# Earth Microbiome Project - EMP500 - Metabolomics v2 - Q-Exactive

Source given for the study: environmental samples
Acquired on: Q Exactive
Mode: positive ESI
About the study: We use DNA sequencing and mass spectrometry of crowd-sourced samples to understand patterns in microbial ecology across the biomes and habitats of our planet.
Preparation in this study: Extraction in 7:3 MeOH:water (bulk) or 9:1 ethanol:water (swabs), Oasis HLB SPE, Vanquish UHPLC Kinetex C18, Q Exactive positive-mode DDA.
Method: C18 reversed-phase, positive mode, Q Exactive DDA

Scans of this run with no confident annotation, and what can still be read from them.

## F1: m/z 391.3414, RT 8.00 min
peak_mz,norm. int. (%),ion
57.0703,24,C4H9+
69.0703,4,
71.0858,25,C5H11+
83.0856,3,
85.1012,17,C6H13+
89.0597,100,
107.0701,9,C4H11O3+
133.0856,27,
149.0235,4,
151.0960,4,C6H15O4+
177.1117,4,
195.1228,15,C8H19O5+
Annotation: Tentatively 2-[2-[2-(2-tetradecoxyethoxy)ethoxy]ethoxy]ethanol, CCCCCCCCCCCCCCOCCOCCOCCOCCO or a related isomer (C22H46O5, [M+H]+). Likely class: Organooxygen compounds.
Structure candidates for C22H46O5 [M+H]+, most likely first: 65% 2-[2-[2-(2-tetradecoxyethoxy)ethoxy]ethoxy]ethanol, CCCCCCCCCCCCCCOCCOCCOCCOCCO; 35% something else

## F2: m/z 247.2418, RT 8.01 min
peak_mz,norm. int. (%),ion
55.0547,5,C4H7+
57.0703,7,C4H9+
67.0545,21,C5H7+
69.0701,12,C5H9+
71.0859,4,C5H11+
79.0543,18,C6H7+
81.0700,33,C6H9+
83.0856,11,C6H11+
93.0698,38,C7H9+
95.0855,39,C7H11+
97.1012,7,C7H13+
98.9841,2,
107.0855,38,C8H11+
109.1011,21,C8H13+
111.1166,2,
121.1011,65,C9H13+
123.1167,10,C9H15+
124.0868,66,
135.1167,57,C10H15+
137.1324,4,C10H17+
148.0865,3,
149.1324,39,C11H17+
151.1476,5,C11H19+
163.1480,23,C12H19+
165.1637,6,C12H21+
177.1636,15,C13H21+
191.1791,9,C14H23+
205.1957,4,C15H25+
247.2419,100,C18H31+ precursor
Annotation: Ion formula C18H31+; adduct and structure open.

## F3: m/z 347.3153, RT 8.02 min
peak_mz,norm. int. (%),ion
57.0703,28,C4H9+
71.0858,24,C5H11+
85.1013,17,C6H13+
89.0597,100,
107.0702,7,C4H11O3+
133.0860,16,
151.0963,20,C6H15O4+
Annotation: [M+H]+ of C20H42O4; probably 2-[2-(2-tetradecoxyethoxy)ethoxy]ethanol, CCCCCCCCCCCCCCOCCOCCOCCO or a near isomer. Likely class: Organooxygen compounds.
Structure candidates for C20H42O4 [M+H]+, most likely first: 71% 2-[2-(2-tetradecoxyethoxy)ethoxy]ethanol, CCCCCCCCCCCCCCOCCOCCOCCO; 29% something else

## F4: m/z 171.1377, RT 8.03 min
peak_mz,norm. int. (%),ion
55.0547,13,C4H7+
57.0703,21,C4H9+
67.0546,5,C5H7+
69.0702,36,C5H9+
72.0445,7,
73.0286,24,C3H5O2+
81.0699,19,C6H9+
83.0491,6,C5H7O+
83.0857,7,C6H11+
89.0712,6,
93.0700,16,C7H9+
95.0853,7,C7H11+
97.0647,12,C6H9O+
97.1012,17,C7H13+
101.0596,6,C5H9O2+
111.1171,7,C8H15+
121.1009,19,C9H13+
139.1117,29,C9H15O+
171.1377,100,C10H19O2+ precursor
Annotation: Tentatively the lipid FA 9:1 methyl ester (C10H18O2, [M+H]+).

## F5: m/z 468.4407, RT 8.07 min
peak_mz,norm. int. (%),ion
57.0703,7,C4H9+
62.0604,22,C2H8NO+
81.0701,3,
84.0807,7,C5H10N+
85.0648,9,C5H9O+
102.0914,30,C5H12NO+
123.1165,5,C9H15+
188.0705,6,
311.2943,72,C20H39O2+
328.3202,14,C20H42NO2+
368.3520,95,C23H46NO2+
468.4409,100,C29H58NO3+ precursor
Annotation: [M+H]+ of C29H57NO3; probably CCCCCCCCCCCCCCCCCC(=O)OCCN1C(C)(C)CC(O)CC1(C)C or a near isomer. Likely class: Fatty Acyls.
Structure candidates for C29H57NO3 [M+H]+, most likely first: 71% CCCCCCCCCCCCCCCCCC(=O)OCCN1C(C)(C)CC(O)CC1(C)C; 29% something else

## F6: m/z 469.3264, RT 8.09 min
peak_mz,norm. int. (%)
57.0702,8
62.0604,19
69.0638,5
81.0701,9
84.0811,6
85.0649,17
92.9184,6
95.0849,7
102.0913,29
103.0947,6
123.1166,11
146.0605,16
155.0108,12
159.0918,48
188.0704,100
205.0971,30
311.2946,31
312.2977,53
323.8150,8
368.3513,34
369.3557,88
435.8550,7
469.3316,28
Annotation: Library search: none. No formula scored well. Small ions: 159.0918 C10H11N2+, 123.1166 C9H15+, 102.0913 C5H12NO+, 85.0649 C5H9O+, 84.0811 C5H10N+, 81.0701 C6H9+, 62.0604 C2H8NO+, 57.0702 C4H9+. Commonly read as 159.0918 (tryptophan immonium), though other structures fit.

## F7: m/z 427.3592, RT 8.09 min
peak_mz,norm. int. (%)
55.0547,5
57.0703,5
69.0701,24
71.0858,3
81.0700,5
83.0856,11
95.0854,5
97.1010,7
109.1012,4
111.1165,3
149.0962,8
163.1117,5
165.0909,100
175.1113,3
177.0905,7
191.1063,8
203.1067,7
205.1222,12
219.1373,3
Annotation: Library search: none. Formula candidates: C26H51O2S+ (score 0.26, explains 100%). Small ions: 163.1117 C11H15O+, 149.0962 C10H13O+, 97.1010 C7H13+, 95.0854 C7H11+, 83.0856 C6H11+, 81.0700 C6H9+, 69.0701 C5H9+, 57.0703 C4H9+.

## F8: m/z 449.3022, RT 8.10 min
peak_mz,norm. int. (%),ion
55.0547,6,C4H7+
57.0339,5,C3H5O+
67.0545,10,C5H7+
69.0701,8,C5H9+
81.0700,18,C6H9+
83.0854,6,C6H11+
95.0855,19,C7H11+
97.1010,8,C7H13+
98.9841,71,H4O4P+
109.1012,12,C8H13+
111.1171,4,
121.1013,4,
123.1166,7,C9H15+
127.0153,26,C2H8O4P+
155.0103,94,C3H8O5P+
183.0415,100,C5H12O5P+
201.0522,9,C5H14O6P+
Annotation: Tentatively the lipid LPA O-20:2 (C23H45O6P, [M+H]+).

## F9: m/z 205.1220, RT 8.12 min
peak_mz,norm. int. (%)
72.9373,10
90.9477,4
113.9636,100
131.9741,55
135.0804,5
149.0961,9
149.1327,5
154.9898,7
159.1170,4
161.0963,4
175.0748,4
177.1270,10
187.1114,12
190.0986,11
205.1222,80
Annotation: Likely inorganic or metal-containing ion.

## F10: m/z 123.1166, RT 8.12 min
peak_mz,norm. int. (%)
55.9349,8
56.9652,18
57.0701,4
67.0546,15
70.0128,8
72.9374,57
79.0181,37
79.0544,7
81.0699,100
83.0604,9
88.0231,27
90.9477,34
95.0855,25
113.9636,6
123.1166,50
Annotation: Ion formula C9H15+; adduct and structure open.

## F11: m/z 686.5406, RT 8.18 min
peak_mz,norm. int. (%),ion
57.0703,24,C4H9+
71.0856,26,C5H11+
73.0651,7,C4H9O+
85.1012,17,C6H13+
87.0439,6,C4H7O2+
89.0597,100,C4H9O2+
107.8434,5,
117.0903,10,C6H13O2+
133.0855,31,C6H13O3+
177.1121,9,C8H17O4+
275.2063,5,
314.1032,5,
346.2406,7,
401.4700,5,
Annotation: Tentatively CCCCCCCCCCCCCCCOCCOCCOCCOCCOCCOCCOCCOCCOCCOCCO or a related isomer (C35H72O11, [M+NH4]+). Likely class: Organooxygen compounds.
Structure candidates for C35H72O11 [M+NH4]+, most likely first: 23% CCCCCCCCCCCCCCCOCCOCCOCCOCCOCCOCCOCCOCCOCCOCCO; 77% something else

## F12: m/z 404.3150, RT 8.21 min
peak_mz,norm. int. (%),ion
64.9776,5,
104.8976,3,
120.0807,100,C8H10N+
121.9764,3,
166.0861,70,C9H12NO2+
306.2805,8,
404.3138,31,C25H42NO3+ precursor
Annotation: Tentatively Phe-C16:0, CCCCCCCCCCCCCCCC(=O)NC(Cc1ccccc1)C(=O)O or a related isomer (C25H41NO3, [M+H]+). Likely class: Carboxylic acids and derivatives.
Structure candidates for C25H41NO3 [M+H]+, most likely first: 50% Phe-C16:0, CCCCCCCCCCCCCCCC(=O)NC(Cc1ccccc1)C(=O)O; 50% something else

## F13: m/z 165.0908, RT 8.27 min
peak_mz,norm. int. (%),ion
67.0546,6,C5H7+
81.0701,3,C6H9+
83.0603,4,
91.8643,2,
95.0855,3,C7H11+
107.0605,6,
109.1011,12,C8H13+
119.0854,5,C9H11+
122.0726,4,C8H10O+•
124.0870,7,
137.0960,36,C9H13O+
148.0873,9,C10H12O+•
165.0910,100,C10H13O2+ precursor
Annotation: C10H13O2+; most likely C10H12O2 as [M+H]+. No structure assigned.
Structure candidates for C10H12O2 [M+H]+, most likely first: 38% Duroquinone, CC1=C(C)C(=O)C(C)=C(C)C1=O; 4% CC1=C2CCC(C)C=C2OC1=O; 58% something else

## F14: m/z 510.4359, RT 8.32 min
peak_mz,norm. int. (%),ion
57.0703,21,C4H9+
69.0698,5,C5H9+
71.0858,20,C5H11+
73.0653,7,C4H9O+
85.1011,15,C6H13+
89.0597,100,
116.8463,5,
133.0859,37,
177.1122,11,
283.1758,11,C12H27O7+
292.0500,5,
493.4083,10,C27H57O7+
Annotation: Tentatively CCCCCCCCCCCCCCCOCCOCCOCCOCCOCCOCCO or a related isomer (C27H56O7, [M+NH4]+).
Structure candidates for C27H56O7 [M+NH4]+, most likely first: 35% CCCCCCCCCCCCCCCOCCOCCOCCOCCOCCOCCO; 65% something else

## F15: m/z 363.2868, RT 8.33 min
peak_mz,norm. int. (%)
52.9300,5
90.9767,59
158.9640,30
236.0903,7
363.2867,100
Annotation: Ion formula C21H40NaO3+; adduct and structure open. This ion alone may not settle the call.

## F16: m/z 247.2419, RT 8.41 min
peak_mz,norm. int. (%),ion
67.0546,6,C5H7+
69.0701,5,C5H9+
79.0543,5,C6H7+
81.0699,14,C6H9+
83.0856,4,C6H11+
93.0699,11,C7H9+
95.0856,14,C7H11+
107.0855,13,C8H11+
109.1011,9,C8H13+
121.1010,20,C9H13+
123.1166,4,
124.0868,100,
135.1167,19,C10H15+
148.0865,4,
149.1324,15,C11H17+
163.1479,10,C12H19+
177.1638,8,C13H21+
191.1792,3,
247.2418,35,C18H31+ precursor
Annotation: Ion formula C18H31+; adduct and structure open.
Structure candidates, most likely first: 16% octadeca-7,9,12-trien-6-ol, CCCCCC=CCC=CC=CC(O)CCCCC as [M+H-H2O]+; 8% octadeca-9,12,15-trien-8-ol, CCC=CCC=CCC=CC(O)CCCCCCC as [M+H-H2O]+; 6% octadeca-3,6,9,12-tetraene, CCC=CCC=CCC=CCC=CCCCCC as [M+H]+; 70% something else
